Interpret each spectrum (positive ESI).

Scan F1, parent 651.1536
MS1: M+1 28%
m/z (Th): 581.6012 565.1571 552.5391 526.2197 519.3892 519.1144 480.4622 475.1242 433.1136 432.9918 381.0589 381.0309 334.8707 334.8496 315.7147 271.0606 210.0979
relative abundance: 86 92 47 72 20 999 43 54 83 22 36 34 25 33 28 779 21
ion: - [C26H29O14+ (loss of C3H2O3)] - - - [C24H23O13+] - [C23H23O11+] [C21H21O10+] - - - - - - [C15H11O5+] -
Result: Ion C29H31O17+, likely [M+H]+ of C29H30O17; structure open. Estimated probability 0.71. Observed at 88.6 min. Energy setting: 35.

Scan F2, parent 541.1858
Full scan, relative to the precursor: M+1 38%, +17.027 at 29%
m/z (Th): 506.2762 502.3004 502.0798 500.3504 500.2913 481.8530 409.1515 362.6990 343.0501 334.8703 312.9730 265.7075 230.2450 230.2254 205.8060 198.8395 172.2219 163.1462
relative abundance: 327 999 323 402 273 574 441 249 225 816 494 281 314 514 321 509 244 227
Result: Ion formula probably C32H29O8+. This ion alone may not settle the call. Some main peaks are unassigned, so the spectrum may be mixed. Observed at 87.4 min. Energy setting: 35.

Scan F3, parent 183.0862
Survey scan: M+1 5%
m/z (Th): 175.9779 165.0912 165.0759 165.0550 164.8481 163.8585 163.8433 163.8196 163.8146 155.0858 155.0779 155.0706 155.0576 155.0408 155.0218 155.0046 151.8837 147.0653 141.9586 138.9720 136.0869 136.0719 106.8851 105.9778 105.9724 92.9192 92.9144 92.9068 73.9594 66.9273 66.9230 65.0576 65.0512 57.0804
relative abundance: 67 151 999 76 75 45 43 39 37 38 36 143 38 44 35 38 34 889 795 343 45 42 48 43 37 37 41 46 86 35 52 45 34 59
ion: - - [C6H13O5+ (loss of H2O)] - - - - - - - - - - - - - - [C6H11O4+ (loss of 2 H2O)] - - - - - - - - - - - - - - - -
Result: Likely Mannitol, OCC(O)C(O)C(O)C(O)CO or a close isomer (C6H14O6, [M+H]+). Estimated probability 0.80. Observed at 88.1 min. Energy setting: 35.
Chance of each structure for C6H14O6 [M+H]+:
Mannitol, OCC(O)C(O)C(O)C(O)CO 0.80
something else 0.20

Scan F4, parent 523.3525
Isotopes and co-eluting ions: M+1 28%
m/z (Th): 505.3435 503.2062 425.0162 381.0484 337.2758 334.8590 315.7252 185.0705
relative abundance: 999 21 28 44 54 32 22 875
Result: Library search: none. Formula candidates: C32H47N2O4+ (score 0.82, explains 48%). Assuming C32H47N2O4+: assigned ions: 505.3435 C32H45N2O3+, 185.0705 C11H9N2O+. Losses from the precursor: H2O to 505.3435. Observed at 89.6 min. Energy setting: 35.

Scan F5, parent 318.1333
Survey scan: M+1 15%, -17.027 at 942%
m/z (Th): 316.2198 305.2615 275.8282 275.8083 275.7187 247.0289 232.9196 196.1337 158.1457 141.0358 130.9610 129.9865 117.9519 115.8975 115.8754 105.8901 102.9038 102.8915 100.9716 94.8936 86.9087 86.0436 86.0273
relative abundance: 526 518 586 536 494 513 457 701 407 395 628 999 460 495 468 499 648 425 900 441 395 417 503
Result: Ion formula probably C17H20NO5+. A better scan would help confirm this. Some main peaks are unassigned, so the spectrum may be mixed. Observed at 86.5 min. Energy setting: 35.

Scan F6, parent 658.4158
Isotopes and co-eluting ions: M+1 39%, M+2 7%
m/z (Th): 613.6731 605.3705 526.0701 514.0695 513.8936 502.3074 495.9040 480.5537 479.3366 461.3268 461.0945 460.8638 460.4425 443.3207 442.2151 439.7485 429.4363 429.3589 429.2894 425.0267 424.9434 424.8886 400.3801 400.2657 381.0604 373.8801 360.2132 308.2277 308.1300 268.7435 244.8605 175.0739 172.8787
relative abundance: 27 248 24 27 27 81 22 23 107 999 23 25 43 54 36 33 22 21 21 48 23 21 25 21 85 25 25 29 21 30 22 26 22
ion: - [C34H53O9+ (loss of 2 H2O + NH3)] - - - - - - [C28H47O6+] [C28H45O5+] - - - - - - - - - - - - - - - - - - - - - - -
Result: Ion formula probably C34H60NO11+. Estimated probability 0.59. Observed at 89.3 min. Energy setting: 35.

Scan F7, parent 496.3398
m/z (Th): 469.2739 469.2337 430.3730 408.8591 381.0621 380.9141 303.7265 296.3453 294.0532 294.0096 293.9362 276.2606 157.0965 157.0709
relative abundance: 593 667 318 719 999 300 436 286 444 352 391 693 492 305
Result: Ion formula probably C24H51NO7P+. A better scan would help confirm this. Some main peaks are unassigned, so the spectrum may be mixed. Observed at 87.1 min. Energy setting: 35.

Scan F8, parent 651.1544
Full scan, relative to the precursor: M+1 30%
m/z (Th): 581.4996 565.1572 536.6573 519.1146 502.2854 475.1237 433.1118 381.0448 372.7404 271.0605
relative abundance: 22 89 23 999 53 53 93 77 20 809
ion: - [C26H29O14+ (loss of C3H2O3)] - [C24H23O13+] - [C23H23O11+] [C21H21O10+] [C16H13O11+] - [C15H11O5+]
Result: Ion C29H31O17+, likely [M+H]+ of C29H30O17; structure open. Estimated probability 0.72. Observed at 86.1 min. Energy setting: 35.

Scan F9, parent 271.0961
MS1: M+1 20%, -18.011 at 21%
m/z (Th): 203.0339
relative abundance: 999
ion: [C11H7O4+ (loss of C5H8)]
Result: Ion C16H15O4+, likely [M+H]+ of C16H14O4; structure open. Likely class: Coumarins and derivatives. Estimated probability 0.73. Observed at 89.1 min. Energy setting: 35.
Chance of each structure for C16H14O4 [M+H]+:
Imperatorin, CC(C)=CCOc1c2occc2cc2ccc(=O)oc12 0.30
isoimperatorin, CC(C)=CCOc1c2ccoc2cc2oc(=O)ccc12 0.14
something else 0.56

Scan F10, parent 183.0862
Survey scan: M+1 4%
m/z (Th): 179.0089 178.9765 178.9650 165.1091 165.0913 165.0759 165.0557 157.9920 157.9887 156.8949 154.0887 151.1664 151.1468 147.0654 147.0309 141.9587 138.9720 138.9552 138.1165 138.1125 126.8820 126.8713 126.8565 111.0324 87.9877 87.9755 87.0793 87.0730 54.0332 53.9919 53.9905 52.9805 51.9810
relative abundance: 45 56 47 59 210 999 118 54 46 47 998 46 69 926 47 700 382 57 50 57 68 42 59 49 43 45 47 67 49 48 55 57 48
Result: Tentatively Mannitol, OCC(O)C(O)C(O)C(O)CO or a related isomer (C6H14O6, [M+H]+). Some main peaks are unassigned, so the spectrum may be mixed. Observed at 89.0 min. Energy setting: 35.

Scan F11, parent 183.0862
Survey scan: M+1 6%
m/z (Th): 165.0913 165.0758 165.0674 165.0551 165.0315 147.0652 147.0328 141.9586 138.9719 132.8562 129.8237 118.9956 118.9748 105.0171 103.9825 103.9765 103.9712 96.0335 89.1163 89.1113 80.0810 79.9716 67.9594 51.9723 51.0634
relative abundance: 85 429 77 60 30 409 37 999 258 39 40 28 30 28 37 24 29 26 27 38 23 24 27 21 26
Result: Ion formula C6H15O6+; adduct and structure open. Some main peaks are unassigned, so the spectrum may be mixed. Observed at 85.4 min. Energy setting: 35.

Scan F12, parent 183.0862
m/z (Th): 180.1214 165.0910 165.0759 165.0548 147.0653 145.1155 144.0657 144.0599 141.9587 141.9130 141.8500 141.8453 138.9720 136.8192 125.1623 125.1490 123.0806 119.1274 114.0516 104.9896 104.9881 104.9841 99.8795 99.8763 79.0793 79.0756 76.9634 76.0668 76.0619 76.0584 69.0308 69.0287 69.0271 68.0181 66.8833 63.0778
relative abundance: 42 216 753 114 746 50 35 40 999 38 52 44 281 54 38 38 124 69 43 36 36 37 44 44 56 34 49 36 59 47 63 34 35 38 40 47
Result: Ion formula C6H15O6+; adduct and structure open. Some main peaks are unassigned, so the spectrum may be mixed. Observed at 86.4 min. Energy setting: 35.

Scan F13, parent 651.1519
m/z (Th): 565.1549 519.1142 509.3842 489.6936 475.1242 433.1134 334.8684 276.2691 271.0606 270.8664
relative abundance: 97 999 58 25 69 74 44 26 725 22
ion: [C26H29O14+ (loss of C3H2O3)] [C24H23O13+] - - [C23H23O11+] [C21H21O10+] - - [C15H11O5+] -
Result: Ion C29H31O17+, likely [M+H]+ of C29H30O17; structure open. Estimated probability 0.73. Observed at 87.7 min. Energy setting: 35.

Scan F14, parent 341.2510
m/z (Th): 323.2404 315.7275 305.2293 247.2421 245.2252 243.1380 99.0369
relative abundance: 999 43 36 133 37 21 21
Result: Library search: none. Formula candidates: C20H37O2S+ (score 0.17, explains 41%). Losses from the precursor: H2O to 323.2404. Observed at 88.9 min. Energy setting: 35.

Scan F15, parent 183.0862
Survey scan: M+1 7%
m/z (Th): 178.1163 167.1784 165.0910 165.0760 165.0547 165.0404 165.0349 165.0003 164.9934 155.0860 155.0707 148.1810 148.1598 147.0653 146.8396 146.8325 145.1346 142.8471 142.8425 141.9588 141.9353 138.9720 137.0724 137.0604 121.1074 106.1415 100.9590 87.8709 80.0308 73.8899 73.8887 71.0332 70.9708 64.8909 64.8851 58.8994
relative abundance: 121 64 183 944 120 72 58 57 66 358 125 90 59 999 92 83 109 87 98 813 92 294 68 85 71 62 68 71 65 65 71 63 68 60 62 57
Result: Tentatively Mannitol, OCC(O)C(O)C(O)C(O)CO or a related isomer (C6H14O6, [M+H]+). Some main peaks are unassigned, so the spectrum may be mixed. Observed at 87.3 min. Energy setting: 35.

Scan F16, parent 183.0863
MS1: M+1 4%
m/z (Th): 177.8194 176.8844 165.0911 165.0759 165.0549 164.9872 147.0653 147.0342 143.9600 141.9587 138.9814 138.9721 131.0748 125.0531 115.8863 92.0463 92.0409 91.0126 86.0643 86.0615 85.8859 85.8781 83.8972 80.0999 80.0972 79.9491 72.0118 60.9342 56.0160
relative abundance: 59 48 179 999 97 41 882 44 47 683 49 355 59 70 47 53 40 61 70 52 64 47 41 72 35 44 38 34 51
ion: - - - [C6H13O5+ (loss of H2O)] - - [C6H11O4+ (loss of 2 H2O)] - - - - - - - - - - - - - - - - - - - - - -
Result: Likely Mannitol, OCC(O)C(O)C(O)C(O)CO or a close isomer (C6H14O6, [M+H]+). Estimated probability 0.79. Observed at 89.9 min. Energy setting: 35.
Chance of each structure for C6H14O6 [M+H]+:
Mannitol, OCC(O)C(O)C(O)C(O)CO 0.79
something else 0.21

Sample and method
Listed for the study as a whole: Petroselinum crispum, blank sample
MS platform: LTQ-FT (Thermo Fisher Scientific)
This injection: organism: Petroselinum crispum; cultivar: Paramount; treatment: greenhouse grown, 15N labeled; tissue: shoot
Dataset: LC-MS analysis of parsley
Accession: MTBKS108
